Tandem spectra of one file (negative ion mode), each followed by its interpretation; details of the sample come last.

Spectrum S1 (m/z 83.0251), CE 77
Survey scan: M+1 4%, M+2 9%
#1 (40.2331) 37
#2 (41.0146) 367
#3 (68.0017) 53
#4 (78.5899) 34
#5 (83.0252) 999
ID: Likely formula C3H4N2O ([M-H]-, ion C3H3N2O-). (p = 0.98). RT = 495 s.
Ranked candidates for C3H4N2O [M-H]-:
- N-cyanoacetamide, CC(=O)NC#N (0.43)
- not listed (0.57)
Peaks:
- 68.0017 C2N2O-•
- 83.0252 C3H3N2O- (precursor)

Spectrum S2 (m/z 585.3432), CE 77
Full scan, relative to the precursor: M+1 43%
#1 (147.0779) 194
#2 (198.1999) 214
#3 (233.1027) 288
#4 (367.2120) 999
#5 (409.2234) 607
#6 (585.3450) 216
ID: Likely formula C34H50O8 ([M-H]-, ion C34H49O8-). Likely class: Benzene and substituted derivatives. (p = 0.94). RT = 495 s.
Ranked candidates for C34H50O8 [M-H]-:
- Cc1cc(CCC(=O)OCCOCCOCCOC(=O)CCc2cc(C)c(O)c(C(C)(C)C)c2)cc(C(C)(C)C)c1O (0.30)
- CCC(C)c1cc(CCC(=O)OCCOCCOCCOC(=O)CCc2cc(C)c(O)c(C(C)CC)c2)cc(C)c1O (0.03)
- Cc1cc(CCC(=O)OCCOCCOCCOC(=O)CCc2cc(C)c(O)cc2C(C)(C)C)c(C(C)(C)C)cc1O (0.03)
- not listed (0.64)
Peaks:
- 233.1027 C10H17O6-
- 367.2120 C20H31O6-
- 409.2234 C22H33O7-
- 585.3450 C34H49O8- (precursor)

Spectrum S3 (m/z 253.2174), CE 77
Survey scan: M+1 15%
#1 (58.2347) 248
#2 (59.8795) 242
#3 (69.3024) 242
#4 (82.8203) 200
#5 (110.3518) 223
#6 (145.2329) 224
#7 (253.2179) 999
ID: Composition C16H29O2-; not identified further. This scan alone may not settle the call. Much of the strong signal is not assigned to this ion. RT = 495 s

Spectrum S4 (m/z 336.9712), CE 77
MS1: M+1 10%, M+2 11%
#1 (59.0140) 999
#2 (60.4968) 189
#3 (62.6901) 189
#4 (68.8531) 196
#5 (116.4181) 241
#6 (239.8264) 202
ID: Likely salt cluster ion: C8H12O8NaK2-. This scan alone may not settle the call. (p = 0.77). RT = 495 s

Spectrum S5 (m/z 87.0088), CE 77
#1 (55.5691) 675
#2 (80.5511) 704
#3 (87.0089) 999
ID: Ion formula probably C3H3O3-. This scan alone may not settle the call. Much of the strong signal is not assigned to this ion. RT = 495 s

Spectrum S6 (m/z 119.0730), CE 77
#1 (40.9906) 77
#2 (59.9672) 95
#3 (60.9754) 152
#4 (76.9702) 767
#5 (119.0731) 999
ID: Reads as inorganic or metal-containing ion. (p = 0.80) The spectrum may be mixed. RT = 495 s

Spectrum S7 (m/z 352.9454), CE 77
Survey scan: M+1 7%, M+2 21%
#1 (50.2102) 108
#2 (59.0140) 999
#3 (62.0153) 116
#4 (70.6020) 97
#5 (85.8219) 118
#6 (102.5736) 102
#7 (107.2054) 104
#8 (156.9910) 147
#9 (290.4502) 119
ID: Ion formula probably C9H5O13S-. This scan alone may not settle the call. RT = 496 s

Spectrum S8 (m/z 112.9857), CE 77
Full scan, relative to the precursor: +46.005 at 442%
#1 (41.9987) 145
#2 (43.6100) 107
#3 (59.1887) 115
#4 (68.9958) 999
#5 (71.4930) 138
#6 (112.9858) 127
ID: Tentatively Trifluoroacetic acid, O=C(O)C(F)(F)F (C2HF3O2, [M-H]-). Likely class: Carboxylic acids and derivatives. (p = 0.52). RT = 496 s.
Ranked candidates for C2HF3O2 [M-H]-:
- Trifluoroacetic acid, O=C(O)C(F)(F)F (0.52)
- not listed (0.48)
Peaks:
- 68.9958 CF3-
- 112.9858 C2F3O2- (precursor)

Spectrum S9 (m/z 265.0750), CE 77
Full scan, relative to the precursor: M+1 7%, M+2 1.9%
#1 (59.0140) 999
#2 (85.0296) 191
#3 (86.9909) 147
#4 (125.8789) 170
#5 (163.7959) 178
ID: Ion formula probably C10H17O6S-. This scan alone may not settle the call. (p = 0.80). RT = 496 s.
Peaks:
- 59.0140 C2H3O2-
- 85.0296 C4H5O2-
- 86.9909 C3H3OS-

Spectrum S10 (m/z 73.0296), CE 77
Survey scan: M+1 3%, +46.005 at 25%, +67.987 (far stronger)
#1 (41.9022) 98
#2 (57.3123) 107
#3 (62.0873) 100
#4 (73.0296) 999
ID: Ion formula probably C3H5O2-. This scan alone may not settle the call. RT = 497 s

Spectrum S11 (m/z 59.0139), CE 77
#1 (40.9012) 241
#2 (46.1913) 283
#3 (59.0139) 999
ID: Composition C2H3O2-; not identified further. This scan alone may not settle the call. RT = 497 s

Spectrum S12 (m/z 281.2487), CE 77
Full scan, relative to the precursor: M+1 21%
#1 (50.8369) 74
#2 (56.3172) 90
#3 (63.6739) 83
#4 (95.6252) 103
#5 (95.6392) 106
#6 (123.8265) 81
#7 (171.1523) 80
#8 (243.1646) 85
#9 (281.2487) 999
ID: Composition C18H33O2-; not identified further. This scan alone may not settle the call. RT = 497 s

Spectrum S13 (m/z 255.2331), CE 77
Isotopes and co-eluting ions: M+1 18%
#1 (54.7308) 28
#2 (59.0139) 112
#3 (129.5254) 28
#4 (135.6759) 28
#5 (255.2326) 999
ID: Composition C16H31O2-; not identified further. This scan alone may not settle the call. (p = 0.98). RT = 498 s.
Ranked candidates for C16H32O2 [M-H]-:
- Tetradecyl acetate, CCCCCCCCCCCCCCOC(C)=O (0.24)
- tetradecan-2-yl acetate, CCCCCCCCCCCCC(C)OC(C)=O (0.05)
- tetradecan-6-yl acetate, CCCCCCCCC(CCCCC)OC(C)=O (0.04)
- tetradecan-7-yl acetate, CCCCCCCC(CCCCCC)OC(C)=O (0.04)
- not listed (0.63)
Peaks:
- 59.0139 C2H3O2-
- 255.2326 C16H31O2- (precursor)

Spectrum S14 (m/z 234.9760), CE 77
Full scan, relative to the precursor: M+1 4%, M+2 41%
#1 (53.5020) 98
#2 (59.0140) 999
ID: Reads as inorganic or metal-containing ion. This scan alone may not settle the call. (p = 0.78). RT = 498 s

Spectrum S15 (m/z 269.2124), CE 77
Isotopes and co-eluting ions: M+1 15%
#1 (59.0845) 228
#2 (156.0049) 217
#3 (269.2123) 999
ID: Ion formula probably C16H29O3-. This scan alone may not settle the call. RT = 498 s

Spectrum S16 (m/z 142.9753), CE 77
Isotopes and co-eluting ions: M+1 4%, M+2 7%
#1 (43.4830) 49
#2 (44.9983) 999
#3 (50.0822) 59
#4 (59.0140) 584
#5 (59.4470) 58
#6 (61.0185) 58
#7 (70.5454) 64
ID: Likely salt cluster ion: C3H4O4K-. (p = 0.97). RT = 498 s

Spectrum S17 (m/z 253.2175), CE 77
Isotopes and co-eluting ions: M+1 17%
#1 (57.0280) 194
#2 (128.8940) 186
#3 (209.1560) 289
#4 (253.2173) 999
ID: Composition C16H29O2-; not identified further. This scan alone may not settle the call. RT = 499 s

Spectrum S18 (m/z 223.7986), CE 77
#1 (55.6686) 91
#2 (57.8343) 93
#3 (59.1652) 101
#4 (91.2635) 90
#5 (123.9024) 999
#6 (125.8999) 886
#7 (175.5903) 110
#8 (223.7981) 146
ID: Reads as inorganic or metal-containing ion. This scan alone may not settle the call. (p = 0.78). RT = 499 s

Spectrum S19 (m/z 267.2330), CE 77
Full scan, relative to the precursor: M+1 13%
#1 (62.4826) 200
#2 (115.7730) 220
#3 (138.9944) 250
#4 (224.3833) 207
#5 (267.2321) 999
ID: Ion formula probably C17H31O2-. This scan alone may not settle the call. RT = 499 s

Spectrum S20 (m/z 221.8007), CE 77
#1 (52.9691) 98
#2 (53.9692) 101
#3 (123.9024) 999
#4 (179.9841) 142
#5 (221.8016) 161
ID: Reads as inorganic or metal-containing ion. (p = 0.65). RT = 499 s

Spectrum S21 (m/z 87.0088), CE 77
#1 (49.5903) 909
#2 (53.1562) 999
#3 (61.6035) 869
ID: Composition C3H3O3-; not identified further. This scan alone may not settle the call. Much of the strong signal is not assigned to this ion. RT = 499 s

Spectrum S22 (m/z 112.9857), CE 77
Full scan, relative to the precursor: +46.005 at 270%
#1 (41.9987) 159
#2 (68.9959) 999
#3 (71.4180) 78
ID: Tentatively Trifluoroacetic acid, O=C(O)C(F)(F)F (C2HF3O2, [M-H]-). Likely class: Carboxylic acids and derivatives. (p = 0.52). RT = 499 s.
Ranked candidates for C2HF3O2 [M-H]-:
- Trifluoroacetic acid, O=C(O)C(F)(F)F (0.52)
- not listed (0.48)
Peaks:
- 68.9959 CF3-

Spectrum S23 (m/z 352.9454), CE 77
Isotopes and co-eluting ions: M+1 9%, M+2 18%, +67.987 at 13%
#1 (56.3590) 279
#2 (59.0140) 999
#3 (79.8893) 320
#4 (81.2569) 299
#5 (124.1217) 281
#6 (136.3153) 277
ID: Ion formula probably C9H5O13S-. Much of the strong signal is not assigned to this ion. RT = 500 s

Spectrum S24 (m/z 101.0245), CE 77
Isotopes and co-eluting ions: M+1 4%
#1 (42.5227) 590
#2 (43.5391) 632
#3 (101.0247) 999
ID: Composition C4H5O3-; not identified further. This scan alone may not settle the call. Much of the strong signal is not assigned to this ion. RT = 500 s

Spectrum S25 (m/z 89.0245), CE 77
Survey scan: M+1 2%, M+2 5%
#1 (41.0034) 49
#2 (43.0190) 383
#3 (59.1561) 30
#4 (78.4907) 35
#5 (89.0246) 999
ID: Composition C3H5O3-; not identified further. (p = 1.00). RT = 500 s.
Peaks:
- 41.0034 C2HO-
- 43.0190 C2H3O-
- 89.0246 C3H5O3- (precursor)

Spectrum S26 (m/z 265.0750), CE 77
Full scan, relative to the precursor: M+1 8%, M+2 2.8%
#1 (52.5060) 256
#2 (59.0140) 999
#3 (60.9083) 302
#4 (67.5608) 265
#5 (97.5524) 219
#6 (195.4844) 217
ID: Ion formula probably C10H17O6S-. This scan alone may not settle the call. Much of the strong signal is not assigned to this ion. RT = 500 s

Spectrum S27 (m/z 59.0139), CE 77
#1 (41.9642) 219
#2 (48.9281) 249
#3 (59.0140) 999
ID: Composition C2H3O2-; not identified further. This scan alone may not settle the call. RT = 501 s

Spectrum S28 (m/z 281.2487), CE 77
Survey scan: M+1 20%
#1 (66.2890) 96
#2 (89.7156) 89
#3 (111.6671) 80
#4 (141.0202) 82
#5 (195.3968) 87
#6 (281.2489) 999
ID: Composition C18H33O2-; not identified further. This scan alone may not settle the call. RT = 501 s

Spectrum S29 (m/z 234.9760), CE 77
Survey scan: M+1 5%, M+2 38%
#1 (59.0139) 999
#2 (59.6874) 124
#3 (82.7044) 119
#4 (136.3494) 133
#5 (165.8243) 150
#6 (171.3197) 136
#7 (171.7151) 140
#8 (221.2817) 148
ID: Reads as inorganic or metal-containing ion. This scan alone may not settle the call. (p = 0.78). RT = 501 s

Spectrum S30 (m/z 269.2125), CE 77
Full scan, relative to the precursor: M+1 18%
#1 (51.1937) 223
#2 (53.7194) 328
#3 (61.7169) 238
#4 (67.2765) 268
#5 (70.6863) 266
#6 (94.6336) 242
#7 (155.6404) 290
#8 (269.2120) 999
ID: Ion formula probably C16H29O3-. This scan alone may not settle the call. Much of the strong signal is not assigned to this ion. RT = 502 s

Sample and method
Species: Escherichia coli
MS platform: Thermo Orbitrap Exploris 240
Preparation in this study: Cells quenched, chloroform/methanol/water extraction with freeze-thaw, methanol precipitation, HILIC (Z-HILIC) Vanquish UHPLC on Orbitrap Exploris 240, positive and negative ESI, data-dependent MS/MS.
Strain: clinical isolate
Material: bacterial cell pellet
Time: 2 h
Treatment: untreated growth control
Sample: sample source: E coli bacteria medium supernatant
Study: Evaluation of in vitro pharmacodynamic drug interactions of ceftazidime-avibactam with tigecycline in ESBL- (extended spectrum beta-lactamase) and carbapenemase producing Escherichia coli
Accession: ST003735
